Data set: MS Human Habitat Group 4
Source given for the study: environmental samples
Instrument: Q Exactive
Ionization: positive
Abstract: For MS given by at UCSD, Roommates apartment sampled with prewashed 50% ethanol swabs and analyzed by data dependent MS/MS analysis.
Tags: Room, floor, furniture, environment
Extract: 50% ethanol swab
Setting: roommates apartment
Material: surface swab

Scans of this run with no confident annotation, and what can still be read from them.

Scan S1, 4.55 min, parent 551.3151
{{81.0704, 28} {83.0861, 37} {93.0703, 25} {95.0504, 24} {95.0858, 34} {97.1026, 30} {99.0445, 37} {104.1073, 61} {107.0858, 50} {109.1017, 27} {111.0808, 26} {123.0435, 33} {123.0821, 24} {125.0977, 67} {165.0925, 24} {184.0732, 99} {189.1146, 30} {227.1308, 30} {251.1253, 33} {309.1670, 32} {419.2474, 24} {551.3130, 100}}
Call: By mass alone: 111.0808 C7H11O+, 109.1017 C8H13+, 107.0858 C8H11+, 104.1073 C5H14NO+, 99.0445 C5H7O2+, 95.0858 C7H11+, 93.0703 C7H9+, 83.0861 C6H11+, 81.0704 C6H9+.

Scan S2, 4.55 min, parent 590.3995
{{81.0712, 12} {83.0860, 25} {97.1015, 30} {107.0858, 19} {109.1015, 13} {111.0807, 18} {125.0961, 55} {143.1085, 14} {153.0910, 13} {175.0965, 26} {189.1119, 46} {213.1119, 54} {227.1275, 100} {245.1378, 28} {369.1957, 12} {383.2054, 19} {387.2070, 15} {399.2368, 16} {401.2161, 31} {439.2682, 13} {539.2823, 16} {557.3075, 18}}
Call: By mass alone: 125.0961 C8H13O+, 111.0807 C7H11O+, 109.1015 C8H13+, 107.0858 C8H11+, 97.1015 C7H13+, 83.0860 C6H11+.

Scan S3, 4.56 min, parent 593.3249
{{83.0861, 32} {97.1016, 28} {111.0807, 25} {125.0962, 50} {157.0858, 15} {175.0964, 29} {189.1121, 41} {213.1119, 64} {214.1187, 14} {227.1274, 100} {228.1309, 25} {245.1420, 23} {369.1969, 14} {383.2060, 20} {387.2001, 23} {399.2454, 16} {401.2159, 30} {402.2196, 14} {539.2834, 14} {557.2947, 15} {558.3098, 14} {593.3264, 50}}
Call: By mass alone: 125.0962 C8H13O+, 111.0807 C7H11O+, 97.1016 C7H13+, 83.0861 C6H11+.

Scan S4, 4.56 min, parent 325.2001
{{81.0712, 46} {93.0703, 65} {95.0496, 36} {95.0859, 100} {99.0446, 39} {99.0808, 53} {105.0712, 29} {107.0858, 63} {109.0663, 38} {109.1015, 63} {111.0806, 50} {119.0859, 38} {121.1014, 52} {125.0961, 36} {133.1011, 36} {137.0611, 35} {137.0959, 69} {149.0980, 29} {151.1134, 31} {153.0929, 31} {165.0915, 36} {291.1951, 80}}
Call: A weak lead: FA 18:4;O3, C18H28O5, [M+H]+.

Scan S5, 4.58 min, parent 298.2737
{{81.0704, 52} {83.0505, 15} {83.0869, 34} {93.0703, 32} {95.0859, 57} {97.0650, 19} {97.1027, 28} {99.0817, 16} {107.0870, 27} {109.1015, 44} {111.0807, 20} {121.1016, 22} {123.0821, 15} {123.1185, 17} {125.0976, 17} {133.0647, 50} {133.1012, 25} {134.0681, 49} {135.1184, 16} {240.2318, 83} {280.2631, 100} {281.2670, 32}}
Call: Composition C18H36NO2+; not identified further.

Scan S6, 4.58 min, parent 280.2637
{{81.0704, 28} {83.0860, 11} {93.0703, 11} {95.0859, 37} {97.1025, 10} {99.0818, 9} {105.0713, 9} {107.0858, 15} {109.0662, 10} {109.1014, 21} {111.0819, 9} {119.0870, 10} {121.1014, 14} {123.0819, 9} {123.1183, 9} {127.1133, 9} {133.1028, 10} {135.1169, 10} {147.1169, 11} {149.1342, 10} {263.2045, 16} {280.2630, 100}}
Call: Composition C18H34NO+; not identified further.

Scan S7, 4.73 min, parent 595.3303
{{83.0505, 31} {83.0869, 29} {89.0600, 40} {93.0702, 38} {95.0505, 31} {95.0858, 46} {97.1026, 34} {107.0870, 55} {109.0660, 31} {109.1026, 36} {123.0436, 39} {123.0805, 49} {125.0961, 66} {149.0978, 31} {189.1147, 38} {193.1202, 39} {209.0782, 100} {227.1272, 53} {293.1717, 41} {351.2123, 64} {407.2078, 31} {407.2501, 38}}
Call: By mass alone: 125.0961 C8H13O+, 123.0805 C8H11O+, 95.0858 C7H11+, 93.0702 C7H9+, 89.0600 C4H9O2+.

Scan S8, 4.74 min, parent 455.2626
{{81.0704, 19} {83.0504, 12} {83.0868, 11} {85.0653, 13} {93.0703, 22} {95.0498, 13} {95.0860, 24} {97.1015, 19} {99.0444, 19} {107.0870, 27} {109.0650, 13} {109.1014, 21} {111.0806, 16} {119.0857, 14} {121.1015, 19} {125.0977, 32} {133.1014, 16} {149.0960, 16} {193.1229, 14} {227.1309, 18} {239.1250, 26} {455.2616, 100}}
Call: By mass alone: 149.0960 C10H13O+, 133.1014 C10H13+, 121.1015 C9H13+, 119.0857 C9H11+, 111.0806 C7H11O+, 109.1014 C8H13+, 109.0650 C7H9O+, 99.0444 C5H7O2+, 97.1015 C7H13+, 95.0860 C7H11+, 95.0498 C6H7O+, 93.0703 C7H9+, 85.0653 C5H9O+, 81.0704 C6H9+.

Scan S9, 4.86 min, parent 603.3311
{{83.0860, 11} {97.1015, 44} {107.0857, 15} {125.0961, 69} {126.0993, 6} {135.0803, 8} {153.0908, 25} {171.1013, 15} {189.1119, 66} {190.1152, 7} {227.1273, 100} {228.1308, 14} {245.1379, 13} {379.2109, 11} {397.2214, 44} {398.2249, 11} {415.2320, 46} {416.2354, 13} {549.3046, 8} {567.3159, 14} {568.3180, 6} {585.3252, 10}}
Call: By mass alone: 125.0961 C8H13O+, 107.0857 C8H11+, 97.1015 C7H13+, 83.0860 C6H11+.

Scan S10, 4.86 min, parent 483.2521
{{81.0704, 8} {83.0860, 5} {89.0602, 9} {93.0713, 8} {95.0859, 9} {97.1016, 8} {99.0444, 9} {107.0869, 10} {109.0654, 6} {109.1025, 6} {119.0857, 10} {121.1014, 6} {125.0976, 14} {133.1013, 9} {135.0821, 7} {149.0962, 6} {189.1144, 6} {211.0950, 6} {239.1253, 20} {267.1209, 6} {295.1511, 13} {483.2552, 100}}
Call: By mass alone: 149.0962 C10H13O+, 133.1013 C10H13+, 121.1014 C9H13+, 119.0857 C9H11+, 109.0654 C7H9O+, 99.0444 C5H7O2+, 97.1016 C7H13+, 95.0859 C7H11+, 89.0602 C4H9O2+, 83.0860 C6H11+, 81.0704 C6H9+.

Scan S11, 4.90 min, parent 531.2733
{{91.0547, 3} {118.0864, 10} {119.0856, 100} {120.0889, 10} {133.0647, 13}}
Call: Candidate ion formulas, none certain: C25H43N2O8S+ (94% of fragment height). If C25H43N2O8S+: fragments: 133.0647 C9H9O+, 119.0856 C9H11+, 118.0864 C5H12NO2+.

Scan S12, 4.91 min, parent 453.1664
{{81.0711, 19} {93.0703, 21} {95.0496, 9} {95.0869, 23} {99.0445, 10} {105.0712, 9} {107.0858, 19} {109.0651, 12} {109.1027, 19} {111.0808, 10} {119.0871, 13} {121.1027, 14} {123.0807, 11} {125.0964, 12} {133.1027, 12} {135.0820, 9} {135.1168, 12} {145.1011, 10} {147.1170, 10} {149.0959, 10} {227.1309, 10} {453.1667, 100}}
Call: By mass alone: 147.1170 C11H15+, 145.1011 C11H13+, 135.1168 C10H15+, 125.0964 C8H13O+, 123.0807 C8H11O+, 111.0808 C7H11O+, 109.0651 C7H9O+, 107.0858 C8H11+, 99.0445 C5H7O2+, 95.0496 C6H7O+, 93.0703 C7H9+.

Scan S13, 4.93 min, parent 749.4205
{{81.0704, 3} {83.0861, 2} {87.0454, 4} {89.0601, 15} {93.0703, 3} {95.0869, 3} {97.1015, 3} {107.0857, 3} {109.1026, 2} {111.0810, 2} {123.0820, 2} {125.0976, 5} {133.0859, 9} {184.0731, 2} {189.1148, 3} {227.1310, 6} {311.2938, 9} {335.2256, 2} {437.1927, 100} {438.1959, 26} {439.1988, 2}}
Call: By mass alone: 133.0859 C6H13O3+, 89.0601 C4H9O2+. Candidate ion formulas, none certain: C39H61N2O12+ (82% of fragment height).

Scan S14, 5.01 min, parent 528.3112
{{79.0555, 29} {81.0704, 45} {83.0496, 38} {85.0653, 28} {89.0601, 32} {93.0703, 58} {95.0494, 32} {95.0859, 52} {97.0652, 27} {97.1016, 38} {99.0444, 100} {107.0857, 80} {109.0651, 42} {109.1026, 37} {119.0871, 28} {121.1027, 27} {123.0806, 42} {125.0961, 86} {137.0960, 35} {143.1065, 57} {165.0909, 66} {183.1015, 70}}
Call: By mass alone: 125.0961 C8H13O+, 123.0806 C8H11O+, 109.0651 C7H9O+, 107.0857 C8H11+, 99.0444 C5H7O2+, 97.1016 C7H13+, 97.0652 C6H9O+, 95.0859 C7H11+, 95.0494 C6H7O+, 93.0703 C7H9+, 89.0601 C4H9O2+, 85.0653 C5H9O+, 83.0496 C5H7O+, 81.0704 C6H9+.

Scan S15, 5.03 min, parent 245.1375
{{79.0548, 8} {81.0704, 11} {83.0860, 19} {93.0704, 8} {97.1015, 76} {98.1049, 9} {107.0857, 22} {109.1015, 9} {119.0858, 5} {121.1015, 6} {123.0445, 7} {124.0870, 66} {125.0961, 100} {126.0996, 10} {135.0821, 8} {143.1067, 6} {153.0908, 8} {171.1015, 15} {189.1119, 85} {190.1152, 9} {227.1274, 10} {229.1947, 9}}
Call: Losses from the precursor: C6H10O5 to 83.0860. Candidate ion formulas, none certain: C12H21O5+ (74% of fragment height). The first would be C12H20O5 as [M+H]+. If C12H21O5+: main product ions: 227.1274 C12H19O4+, 189.1119 C9H17O4+, 171.1015 C9H15O3+, 153.0908 C9H13O2+, 143.1067 C8H15O2+, 125.0961 C8H13O+, 123.0445 C7H7O2+, 121.1015 C9H13+, 119.0858 C9H11+, 109.1015 C8H13+, 107.0857 C8H11+, 97.1015 C7H13+, 93.0704 C7H9+, 83.0860 C6H11+, 81.0704 C6H9+, 79.0548 C6H7+. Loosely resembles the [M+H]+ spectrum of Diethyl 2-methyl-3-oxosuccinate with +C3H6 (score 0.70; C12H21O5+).

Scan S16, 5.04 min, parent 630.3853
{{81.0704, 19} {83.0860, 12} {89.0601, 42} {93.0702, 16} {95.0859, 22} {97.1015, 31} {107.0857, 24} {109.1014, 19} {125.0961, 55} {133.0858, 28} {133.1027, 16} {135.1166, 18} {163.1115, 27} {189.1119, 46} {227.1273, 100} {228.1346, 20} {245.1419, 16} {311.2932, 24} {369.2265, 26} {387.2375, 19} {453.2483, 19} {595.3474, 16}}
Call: C32H56NO11+; most likely C32H52O11 as [M+NH4]+. No structure assigned. Confidence 0.74.
Peaks: 595.3474 C32H51O10+ loss of H2O + NH3; 453.2483 C24H37O8+ loss of C8H19NO3; 387.2375 C20H35O7+; 369.2265 C20H33O6+; 245.1419 C15H19NO2+•; 227.1273 C12H19O4+; 189.1119 C9H17O4+; 163.1115 C11H15O+; 135.1166 C10H15+; 133.0858 C6H13O3+; 125.0961 C8H13O+; 109.1014 C8H13+; 107.0857 C8H11+; 97.1015 C7H13+; 95.0859 C7H11+; 93.0702 C7H9+; 89.0601 C4H9O2+; 83.0860 C6H11+; 81.0704 C6H9+

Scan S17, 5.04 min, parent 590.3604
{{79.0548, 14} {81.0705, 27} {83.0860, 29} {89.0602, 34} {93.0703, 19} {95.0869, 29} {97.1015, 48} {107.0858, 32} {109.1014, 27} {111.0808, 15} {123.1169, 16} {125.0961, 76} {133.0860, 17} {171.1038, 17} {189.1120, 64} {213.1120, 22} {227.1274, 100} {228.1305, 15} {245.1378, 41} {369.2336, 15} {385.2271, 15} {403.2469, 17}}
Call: By mass alone: 133.0860 C6H13O3+, 125.0961 C8H13O+, 123.1169 C9H15+, 111.0808 C7H11O+, 109.1014 C8H13+, 107.0858 C8H11+, 97.1015 C7H13+, 93.0703 C7H9+, 89.0602 C4H9O2+, 83.0860 C6H11+, 81.0705 C6H9+, 79.0548 C6H7+.

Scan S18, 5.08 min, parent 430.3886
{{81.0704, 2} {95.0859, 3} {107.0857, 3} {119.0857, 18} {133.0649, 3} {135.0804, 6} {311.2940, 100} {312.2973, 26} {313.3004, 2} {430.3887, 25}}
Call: Tentatively bis(2-hydroxyethyl)-methyl-(2-octadecanoyloxyethyl)azanium, CCCCCCCCCCCCCCCCCC(=O)OCC[N+](C)(CCO)CCO or a related isomer (C25H52NO4, [M]+). Confidence 0.60.
Structure candidates, most likely first: bis(2-hydroxyethyl)-methyl-(2-octadecanoyloxyethyl)azanium, CCCCCCCCCCCCCCCCCC(=O)OCC[N+](C)(CCO)CCO as [M]+, p=60%; 2-(2-prop-2-enoxyethoxy)ethyl octadecanoate, C=CCOCCOCCOC(=O)CCCCCCCCCCCCCCCCC as [M+NH4]+, p=4%; 2-[2-[2-(methylamino)ethoxy]ethoxy]ethyl octadecanoate, CCCCCCCCCCCCCCCCCC(=O)OCCOCCOCCNC as [M+H]+, p=3%; something else, p=33%
Peaks: 430.3887 C25H52NO4+ (precursor); 311.2940 C20H39O2+ loss of C5H13NO2; 135.0804 C9H11O+; 119.0857 C9H11+

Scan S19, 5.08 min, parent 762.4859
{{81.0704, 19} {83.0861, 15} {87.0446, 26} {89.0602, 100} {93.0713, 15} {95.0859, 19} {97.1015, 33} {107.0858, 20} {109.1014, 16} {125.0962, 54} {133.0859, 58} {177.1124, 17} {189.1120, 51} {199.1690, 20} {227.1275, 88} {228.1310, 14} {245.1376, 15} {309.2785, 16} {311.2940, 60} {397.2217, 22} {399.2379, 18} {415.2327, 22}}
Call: By mass alone: 133.0859 C6H13O3+, 125.0962 C8H13O+, 109.1014 C8H13+, 107.0858 C8H11+, 97.1015 C7H13+, 95.0859 C7H11+, 89.0602 C4H9O2+, 87.0446 C4H7O2+, 83.0861 C6H11+, 81.0704 C6H9+.

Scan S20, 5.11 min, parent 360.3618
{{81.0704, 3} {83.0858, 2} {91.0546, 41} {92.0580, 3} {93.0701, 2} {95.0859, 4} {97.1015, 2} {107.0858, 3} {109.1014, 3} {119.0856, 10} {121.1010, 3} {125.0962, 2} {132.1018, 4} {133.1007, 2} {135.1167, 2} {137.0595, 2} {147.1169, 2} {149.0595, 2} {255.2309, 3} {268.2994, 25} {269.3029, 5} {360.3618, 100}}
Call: Likely Cetalkonium, CCCCCCCCCCCCCCCC[N+](C)(C)Cc1ccccc1 or a close isomer (C25H46N, [M]+). Likely class: Benzene and substituted derivatives. Confidence 0.79.
Structure candidates for C25H46N [M]+, most likely first: Cetalkonium, CCCCCCCCCCCCCCCC[N+](C)(C)Cc1ccccc1, p=79%; something else, p=21%
Peaks: 360.3618 C25H46N+ (precursor); 268.2994 C18H38N+ loss of C7H8; 147.1169 C11H15+; 135.1167 C10H15+; 121.1010 C9H13+; 119.0856 C9H11+; 109.1014 C8H13+; 107.0858 C8H11+; 97.1015 C7H13+; 95.0859 C7H11+; 93.0701 C7H9+; 91.0546 C7H7+; 83.0858 C6H11+; 81.0704 C6H9+

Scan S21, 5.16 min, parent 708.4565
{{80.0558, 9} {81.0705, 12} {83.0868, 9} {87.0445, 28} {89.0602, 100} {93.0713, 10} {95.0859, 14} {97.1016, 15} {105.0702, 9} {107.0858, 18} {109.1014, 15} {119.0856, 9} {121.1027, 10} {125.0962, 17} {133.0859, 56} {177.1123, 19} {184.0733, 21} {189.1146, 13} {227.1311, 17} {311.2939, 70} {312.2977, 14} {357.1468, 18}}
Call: By mass alone: 133.0859 C6H13O3+, 125.0962 C8H13O+, 119.0856 C9H11+, 109.1014 C8H13+, 107.0858 C8H11+, 105.0702 C8H9+, 97.1016 C7H13+, 95.0859 C7H11+, 89.0602 C4H9O2+, 87.0445 C4H7O2+, 81.0705 C6H9+.

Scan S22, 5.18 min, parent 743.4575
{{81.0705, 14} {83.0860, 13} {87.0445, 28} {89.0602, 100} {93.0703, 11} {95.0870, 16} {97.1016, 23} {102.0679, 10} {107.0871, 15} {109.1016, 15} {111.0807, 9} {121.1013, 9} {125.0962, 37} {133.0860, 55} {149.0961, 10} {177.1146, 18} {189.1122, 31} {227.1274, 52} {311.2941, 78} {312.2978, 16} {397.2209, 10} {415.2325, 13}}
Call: Best ion formula, uncertain: C39H67O13+. This ion alone may not settle the call. Confidence 0.70.
Peaks: 415.2325 C21H35O8+; 397.2209 C21H33O7+; 311.2941 C20H39O2+; 227.1274 C12H19O4+; 189.1122 C9H17O4+; 149.0961 C10H13O+; 133.0860 C6H13O3+; 125.0962 C8H13O+; 121.1013 C9H13+; 111.0807 C7H11O+; 109.1016 C8H13+; 97.1016 C7H13+; 93.0703 C7H9+; 89.0602 C4H9O2+; 87.0445 C4H7O2+; 83.0860 C6H11+; 81.0705 C6H9+
